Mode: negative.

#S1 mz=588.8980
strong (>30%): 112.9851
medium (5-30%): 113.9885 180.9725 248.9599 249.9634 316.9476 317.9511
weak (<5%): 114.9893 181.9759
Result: Likely inorganic or metal-containing ion. Retention time: 0.9 min. Energy setting: 35.

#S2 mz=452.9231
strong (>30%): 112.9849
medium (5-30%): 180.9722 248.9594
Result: Reads as salt cluster ion (C7H7O14Na6-). Retention time: 1.0 min. Energy setting: 35.

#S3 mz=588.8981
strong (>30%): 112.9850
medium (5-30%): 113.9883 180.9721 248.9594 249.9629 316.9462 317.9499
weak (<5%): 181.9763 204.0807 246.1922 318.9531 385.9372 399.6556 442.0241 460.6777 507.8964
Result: Likely inorganic or metal-containing ion. Retention time: 1.0 min. Energy setting: 35.

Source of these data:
Source: Homo sapiens
MS platform: Thermo Orbitrap Fusion Lumos Tribrid
Treatment: CD19 CAR T cell therapy
Time: day 28 after CAR T infusion
Method: reversed-phase negative
Material: bone marrow serum
Clinical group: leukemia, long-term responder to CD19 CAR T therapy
This injection: sample source: Bone marrow serum
Title: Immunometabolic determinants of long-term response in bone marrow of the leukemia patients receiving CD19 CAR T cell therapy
